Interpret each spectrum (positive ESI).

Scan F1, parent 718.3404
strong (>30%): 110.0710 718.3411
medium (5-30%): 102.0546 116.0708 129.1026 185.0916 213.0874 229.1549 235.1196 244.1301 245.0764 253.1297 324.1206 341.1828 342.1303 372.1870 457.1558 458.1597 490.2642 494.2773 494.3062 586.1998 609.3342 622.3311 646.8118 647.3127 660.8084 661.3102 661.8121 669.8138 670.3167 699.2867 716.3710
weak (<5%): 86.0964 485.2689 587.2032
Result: Small ions: 129.1026 C6H13N2O+, 116.0708 C5H10NO2+, 110.0710 C5H8N3+, 102.0546 C4H8NO2+, 86.0964 C5H12N+. Retention time: 166 s.

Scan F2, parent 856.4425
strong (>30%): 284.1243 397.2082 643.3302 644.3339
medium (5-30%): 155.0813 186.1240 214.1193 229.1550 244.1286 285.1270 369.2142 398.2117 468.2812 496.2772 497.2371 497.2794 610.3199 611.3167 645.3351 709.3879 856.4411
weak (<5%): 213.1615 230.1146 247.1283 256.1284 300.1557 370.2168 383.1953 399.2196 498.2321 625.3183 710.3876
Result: Likely formula C37H61N9O14 ([M+H]+, ion C37H62N9O14+). Likely class: Carboxylic acids and derivatives. Retention time: 166 s.
Ranked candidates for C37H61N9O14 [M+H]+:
  CCC(C)C(NC(=O)C(CCC(=O)O)NC(=O)CNC(=O)C1CCCN1C(=O)C(NC(=O)C(N)CC(N)=O)C(C)C)C(=O)NC(C(=O)NC(CCC(=O)O)C(=O)O)C(C)C (in silico), p=7%
  CC(C)CC(NC(=O)C(CCC(=O)O)NC(=O)CNC(=O)C1CCCN1C(=O)C(NC(=O)C(N)CC(N)=O)C(C)C)C(=O)NC(C(=O)NC(CCC(=O)O)C(=O)O)C(C)C (in silico), p=4%
  none of these, p=89%
Assigned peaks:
  155.0813 = C7H11N2O2+
  186.1240 = C8H16N3O2+
  214.1193 = C9H16N3O3+
  229.1550 = C11H21N2O3+
  230.1146 = C10H12N7+
  244.1286 = C10H18N3O4+
  611.3167 = C30H47N2O11+
  856.4411 = precursor

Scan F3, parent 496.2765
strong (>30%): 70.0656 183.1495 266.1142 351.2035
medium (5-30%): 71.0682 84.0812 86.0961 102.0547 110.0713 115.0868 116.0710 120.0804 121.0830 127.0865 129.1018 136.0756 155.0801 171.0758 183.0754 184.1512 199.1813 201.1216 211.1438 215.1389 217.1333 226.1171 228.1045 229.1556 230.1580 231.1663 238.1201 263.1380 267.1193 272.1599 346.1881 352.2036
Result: Likely formula C23H37N5O7 ([M+H]+, ion C23H38N5O7+). Retention time: 175 s.
Ranked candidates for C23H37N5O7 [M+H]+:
  CCC(C)C(NC(=O)C1CCCN1C(=O)CNC(=O)C1CCC(=O)N1)C(=O)NC(C(=O)O)C(C)C (in silico), p=9%
  CC(C)CC(NC(=O)C1CCCN1C(=O)CNC(=O)C1CCC(=O)N1)C(=O)NC(C(=O)O)C(C)C (in silico), p=3%
  none of these, p=88%
Assigned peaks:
  70.0656 = C4H8N+
  84.0812 = C5H10N+
  86.0961 = C5H12N+
  102.0547 = C4H8NO2+
  110.0713 = C5H8N3+
  115.0868 = C5H11N2O+
  116.0710 = C5H10NO2+
  120.0804 = C8H10N+
  127.0865 = C6H11N2O+
  129.1018 = C6H13N2O+
  136.0756 = C8H10NO+
  155.0801 = C5H9N5O+•
  171.0758 = C7H11N2O3+
  183.0754 = C8H11N2O3+
  183.1495 = C10H19N2O+
  211.1438 = C11H19N2O2+
  215.1389 = C10H19N2O3+
  217.1333 = C13H17N2O+
  263.1380 = C14H19N2O3+
  272.1599 = C12H22N3O4+

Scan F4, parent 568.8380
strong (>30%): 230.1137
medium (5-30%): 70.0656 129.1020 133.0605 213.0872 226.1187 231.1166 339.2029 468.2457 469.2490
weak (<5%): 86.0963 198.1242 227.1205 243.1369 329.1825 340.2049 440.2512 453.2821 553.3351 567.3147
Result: Small ions: 129.1020 C6H13N2O+, 70.0656 C4H8N+. Retention time: 176 s.

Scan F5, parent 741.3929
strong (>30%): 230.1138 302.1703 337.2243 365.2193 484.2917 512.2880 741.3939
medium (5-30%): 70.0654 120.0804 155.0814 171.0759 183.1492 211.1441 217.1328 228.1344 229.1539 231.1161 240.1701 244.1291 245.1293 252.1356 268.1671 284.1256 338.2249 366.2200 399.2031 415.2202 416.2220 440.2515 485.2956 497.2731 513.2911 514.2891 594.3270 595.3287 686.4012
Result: Tentatively CCC(C)C(NC(=O)C1CCCN1C(=O)CNC(=O)C1CCCN1C(=O)C(N)Cc1ccccc1)C(=O)N1CCCC1C(=O)NC(CC(N)=O)C(=O)O or a related isomer (C36H52N8O9, [M+H]+). Retention time: 177 s.
Ranked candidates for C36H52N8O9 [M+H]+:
  CCC(C)C(NC(=O)C1CCCN1C(=O)CNC(=O)C1CCCN1C(=O)C(N)Cc1ccccc1)C(=O)N1CCCC1C(=O)NC(CC(N)=O)C(=O)O, p=52%
  CC(C)CC(NC(=O)C1CCCN1C(=O)CNC(=O)C1CCCN1C(=O)C(N)Cc1ccccc1)C(=O)N1CCCC1C(=O)NC(CC(N)=O)C(=O)O (in silico), p=3%
  none of these, p=45%
Assigned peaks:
  70.0654 = C4H8N+
  120.0804 = C8H10N+
  155.0814 = C7H11N2O2+
  171.0759 = C7H11N2O3+
  183.1492 = C10H19N2O+
  211.1441 = C11H19N2O2+
  217.1328 = C13H17N2O+
  228.1344 = C10H18N3O3+
  229.1539 = C11H21N2O3+
  240.1701 = C12H22N3O2+
  244.1291 = C10H18N3O4+
  284.1256 = C13H14N7O+
  302.1703 = C13H24N3O5+
  415.2202 = C19H27N8O3+
  594.3270 = C32H44N5O6+
  741.3939 = precursor

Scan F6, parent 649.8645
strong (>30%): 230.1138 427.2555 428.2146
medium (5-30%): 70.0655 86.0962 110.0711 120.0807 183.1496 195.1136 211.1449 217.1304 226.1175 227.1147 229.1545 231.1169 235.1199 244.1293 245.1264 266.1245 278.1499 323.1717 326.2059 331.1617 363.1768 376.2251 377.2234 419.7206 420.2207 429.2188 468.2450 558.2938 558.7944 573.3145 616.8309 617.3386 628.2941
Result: Small ions: 120.0807 C8H10N+, 110.0711 C5H8N3+, 86.0962 C5H12N+, 70.0655 C4H8N+. Retention time: 177 s.

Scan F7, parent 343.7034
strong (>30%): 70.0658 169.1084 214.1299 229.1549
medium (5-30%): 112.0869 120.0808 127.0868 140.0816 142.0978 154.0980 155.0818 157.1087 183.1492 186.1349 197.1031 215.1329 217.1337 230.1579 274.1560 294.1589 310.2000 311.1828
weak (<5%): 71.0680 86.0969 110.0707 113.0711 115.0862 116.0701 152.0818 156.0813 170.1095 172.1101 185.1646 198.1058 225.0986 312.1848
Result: Small ions: 140.0816 C6H10N3O+, 127.0868 C6H11N2O+, 120.0808 C8H10N+, 112.0869 C5H10N3+. Retention time: 179 s.

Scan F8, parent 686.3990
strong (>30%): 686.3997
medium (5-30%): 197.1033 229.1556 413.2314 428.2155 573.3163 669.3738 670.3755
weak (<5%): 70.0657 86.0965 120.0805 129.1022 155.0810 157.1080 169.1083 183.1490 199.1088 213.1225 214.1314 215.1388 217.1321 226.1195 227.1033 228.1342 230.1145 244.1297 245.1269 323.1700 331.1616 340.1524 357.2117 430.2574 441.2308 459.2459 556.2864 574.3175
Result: Ion formula C33H52N9O7+; adduct and structure open. Likely class: Polypeptides. Retention time: 179 s.
Assigned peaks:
  70.0657 = C4H8N+
  86.0965 = C5H12N+
  120.0805 = C8H10N+
  129.1022 = C6H13N2O+
  155.0810 = C7H11N2O2+
  157.1080 = C6H13N4O+
  169.1083 = C7H13N4O+
  183.1490 = C10H19N2O+
  197.1033 = C8H13N4O2+
  213.1225 = C10H17N2O3+
  215.1388 = C10H19N2O3+
  217.1321 = C11H15N5+•
  226.1195 = C12H18O4+•
  228.1342 = C10H18N3O3+
  230.1145 = C10H12N7+
  245.1269 = C12H15N5O+•
  323.1700 = C15H23N4O4+
  413.2314 = C25H33O5+
  428.2155 = C19H26N9O3+
  430.2574 = C25H36NO5+
  441.2308 = C18H31N7O6+•
  459.2459 = C21H31N8O4+
  556.2864 = C27H38N7O6+
  669.3738 = C33H49N8O7+ (loss of NH3)
  686.3997 = precursor

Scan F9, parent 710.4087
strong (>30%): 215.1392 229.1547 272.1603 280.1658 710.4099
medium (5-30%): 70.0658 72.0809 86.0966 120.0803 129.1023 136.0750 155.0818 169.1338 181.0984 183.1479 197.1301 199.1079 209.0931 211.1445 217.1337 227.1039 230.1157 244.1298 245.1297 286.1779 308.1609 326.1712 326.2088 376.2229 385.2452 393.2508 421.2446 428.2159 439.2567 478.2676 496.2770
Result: Tentatively CC(C)CC(NC(=O)C(NC(=O)C1CCCN1C(=O)C(N)CCC(=O)O)C(C)C)C(=O)NCC(=O)N1CCCC1C(=O)NC(C(=O)O)C(C)C or a related isomer (C33H55N7O10, [M+H]+). Retention time: 179 s.
Ranked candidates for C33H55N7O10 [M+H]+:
  CC(C)CC(NC(=O)C(NC(=O)C1CCCN1C(=O)C(N)CCC(=O)O)C(C)C)C(=O)NCC(=O)N1CCCC1C(=O)NC(C(=O)O)C(C)C, p=35%
  none of these, p=65%
Assigned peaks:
  70.0658 = C4H8N+
  72.0809 = C4H10N+
  86.0966 = C5H12N+
  120.0803 = C8H10N+
  129.1023 = C6H13N2O+
  136.0750 = C8H10NO+
  155.0818 = C7H11N2O2+
  169.1338 = C9H17N2O+
  199.1079 = C9H15N2O3+
  211.1445 = C11H19N2O2+
  215.1392 = C10H19N2O3+
  217.1337 = C13H17N2O+
  227.1039 = C11H11N6+
  229.1547 = C11H21N2O3+
  230.1157 = C12H14N4O+•
  272.1603 = C12H22N3O4+
  280.1658 = C14H22N3O3+
  286.1779 = C14H20N7+
  326.2088 = C17H24N7+
  421.2446 = C21H33N4O5+
  478.2676 = C25H38N2O7+•
  496.2770 = C23H38N5O7+
  710.4099 = precursor

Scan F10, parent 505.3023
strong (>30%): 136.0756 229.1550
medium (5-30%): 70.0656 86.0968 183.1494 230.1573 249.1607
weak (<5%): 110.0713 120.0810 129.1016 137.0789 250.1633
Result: Tentatively CCC(C)C(NC(=O)C1CCCN1C(=O)C(NC(=O)C(N)Cc1ccc(O)cc1)C(C)CC)C(=O)O or a related isomer (C26H40N4O6, [M+H]+). Retention time: 181 s.
Assigned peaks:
  70.0656 = C4H8N+
  86.0968 = C5H12N+
  136.0756 = C8H10NO+
  183.1494 = C10H19N2O+
  229.1550 = C11H21N2O3+

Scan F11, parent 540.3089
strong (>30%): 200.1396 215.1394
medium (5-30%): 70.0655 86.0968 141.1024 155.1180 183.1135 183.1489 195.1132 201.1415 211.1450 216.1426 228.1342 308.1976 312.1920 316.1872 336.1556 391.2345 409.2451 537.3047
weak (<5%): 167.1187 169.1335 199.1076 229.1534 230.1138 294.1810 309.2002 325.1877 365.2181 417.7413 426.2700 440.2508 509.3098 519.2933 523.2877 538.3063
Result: Small ions: 155.1180 C8H15N2O+, 141.1024 C7H13N2O+, 86.0968 C5H12N+, 70.0655 C4H8N+. Retention time: 182 s.

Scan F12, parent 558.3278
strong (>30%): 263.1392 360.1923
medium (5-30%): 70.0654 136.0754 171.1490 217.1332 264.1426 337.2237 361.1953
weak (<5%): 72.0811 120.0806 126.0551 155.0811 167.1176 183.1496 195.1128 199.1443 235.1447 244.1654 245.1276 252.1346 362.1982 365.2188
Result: Likely CC(C)C(N)C(=O)NC(C(=O)N1CCCC1C(=O)N1CCCC1C(=O)NC(Cc1ccccc1)C(=O)O)C(C)C or a close isomer (C29H43N5O6, [M+H]+). Likely class: Polypeptides. Retention time: 184 s.
Ranked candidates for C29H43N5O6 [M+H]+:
  CC(C)C(N)C(=O)NC(C(=O)N1CCCC1C(=O)N1CCCC1C(=O)NC(Cc1ccccc1)C(=O)O)C(C)C, p=78%
  none of these, p=22%
Assigned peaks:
  70.0654 = C4H8N+
  126.0551 = C6H8NO2+
  136.0754 = C8H10NO+
  171.1490 = C9H19N2O+
  195.1128 = C10H15N2O2+
  199.1443 = C10H19N2O2+
  217.1332 = C13H17N2O+
  244.1654 = C11H22N3O3+
  263.1392 = C14H19N2O3+
  337.2237 = C17H29N4O3+
  360.1923 = C19H26N3O4+

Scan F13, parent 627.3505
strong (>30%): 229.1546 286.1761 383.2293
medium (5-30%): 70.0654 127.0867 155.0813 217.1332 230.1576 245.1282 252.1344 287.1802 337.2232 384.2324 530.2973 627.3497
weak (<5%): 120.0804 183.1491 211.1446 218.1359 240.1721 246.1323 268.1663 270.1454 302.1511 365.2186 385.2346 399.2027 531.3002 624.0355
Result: Likely Isoleucine, L-prolyl-phenylalanyl-prolylglycyl-prolyl-, CCC(C)C(NC(=O)C1CCCN1C(=O)CNC(=O)C1CCCN1C(=O)C(Cc1ccccc1)NC(=O)C1CCCN1)C(=O)O or a close isomer (C32H46N6O7, [M+H]+). Likely class: Polypeptides. Retention time: 186 s.
Ranked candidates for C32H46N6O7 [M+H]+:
  Isoleucine, L-prolyl-phenylalanyl-prolylglycyl-prolyl-, CCC(C)C(NC(=O)C1CCCN1C(=O)CNC(=O)C1CCCN1C(=O)C(Cc1ccccc1)NC(=O)C1CCCN1)C(=O)O, p=71%
  CC(C)CC(NC(=O)C1CCCN1C(=O)CNC(=O)C1CCCN1C(=O)C(Cc1ccccc1)NC(=O)C1CCCN1)C(=O)O (in silico), p=3%
  none of these, p=26%
Assigned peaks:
  70.0654 = C4H8N+
  120.0804 = C8H10N+
  127.0867 = C6H11N2O+
  155.0813 = C7H11N2O2+
  183.1491 = C10H19N2O+
  217.1332 = C13H17N2O+
  229.1546 = C11H21N2O3+
  245.1282 = C14H17N2O2+
  252.1344 = C12H18N3O3+
  270.1454 = C12H20N3O4+
  286.1761 = C13H24N3O4+
  337.2232 = C17H29N4O3+
  365.2186 = C18H29N4O4+
  383.2293 = C18H31N4O5+
  399.2027 = C21H27N4O4+
  530.2973 = C27H40N5O6+ (loss of C5H7NO)
  627.3497 = precursor

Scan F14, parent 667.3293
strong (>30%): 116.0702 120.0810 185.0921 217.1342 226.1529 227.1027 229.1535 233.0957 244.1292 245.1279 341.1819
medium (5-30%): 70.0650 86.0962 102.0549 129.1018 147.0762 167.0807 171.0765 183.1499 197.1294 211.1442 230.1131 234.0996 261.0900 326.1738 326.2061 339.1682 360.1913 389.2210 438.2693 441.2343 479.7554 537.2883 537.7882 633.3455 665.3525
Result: Ion formula probably C30H47N6O11+. This spectrum alone may not be enough to confirm it. Retention time: 186 s.
Assigned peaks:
  70.0650 = C4H8N+
  86.0962 = C5H12N+
  102.0549 = C4H8NO2+
  116.0702 = C5H10NO2+
  120.0810 = C8H10N+
  129.1018 = C6H13N2O+
  147.0762 = C5H11N2O3+
  167.0807 = C8H11N2O2+
  171.0765 = C7H11N2O3+
  183.1499 = C10H19N2O+
  185.0921 = C8H13N2O3+
  211.1442 = C11H19N2O2+
  217.1342 = C13H17N2O+
  226.1529 = C9H18N6O+•
  227.1027 = C10H15N2O4+
  229.1535 = C11H21N2O3+
  230.1131 = C9H16N3O4+
  233.0957 = C17H13O+
  244.1292 = C10H18N3O4+
  245.1279 = C14H17N2O2+
  261.0900 = C18H13O2+
  326.1738 = C20H24NO3+
  326.2061 = C16H28N3O4+
  341.1819 = C15H25N4O5+
  360.1913 = C19H26N3O4+
  537.2883 = C21H41N6O10+

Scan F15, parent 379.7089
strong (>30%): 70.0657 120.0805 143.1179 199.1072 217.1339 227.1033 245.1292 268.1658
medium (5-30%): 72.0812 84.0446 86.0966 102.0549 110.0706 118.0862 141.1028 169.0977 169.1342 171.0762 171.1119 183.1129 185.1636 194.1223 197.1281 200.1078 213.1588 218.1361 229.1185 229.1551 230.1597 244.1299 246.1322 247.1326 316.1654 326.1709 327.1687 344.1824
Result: Small ions: 171.0762 C7H11N2O3+, 143.1179 C7H15N2O+, 120.0805 C8H10N+, 118.0862 C5H12NO2+, 110.0706 C5H8N3+, 102.0549 C4H8NO2+, 86.0966 C5H12N+, 84.0446 C4H6NO+, 72.0812 C4H10N+, 70.0657 C4H8N+. Retention time: 188 s.

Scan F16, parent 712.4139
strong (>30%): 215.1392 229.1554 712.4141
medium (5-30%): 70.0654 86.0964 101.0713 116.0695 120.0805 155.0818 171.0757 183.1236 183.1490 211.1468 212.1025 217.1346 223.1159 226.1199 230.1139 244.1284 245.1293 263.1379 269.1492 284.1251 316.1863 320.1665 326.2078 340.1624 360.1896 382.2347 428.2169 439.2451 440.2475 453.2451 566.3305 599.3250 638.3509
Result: Small ions: 171.0757 C7H11N2O3+, 155.0818 C7H11N2O2+, 120.0805 C8H10N+, 101.0713 C4H9N2O+, 86.0964 C5H12N+, 70.0654 C4H8N+. Retention time: 188 s.

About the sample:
Sample origin: Bacteroides thetaiotaomicron
Acquired on: impact HD
Study design: Four human gut bacteria were grown anaerobically for 48 h in diluted BHI medium, some with a mix of reference chemical compounds added. Extracts were analysed by LC-MS/MS to find microbial biotransformation of the compounds. Uninoculated medium controls are included.
Sample: material: bacterial culture; time: 48 h; medium: diluted BHI; strain: VPI-5482; treatment: reference chemical compound mix; setting: anaerobic; extract: methanol-water (1:1)
Data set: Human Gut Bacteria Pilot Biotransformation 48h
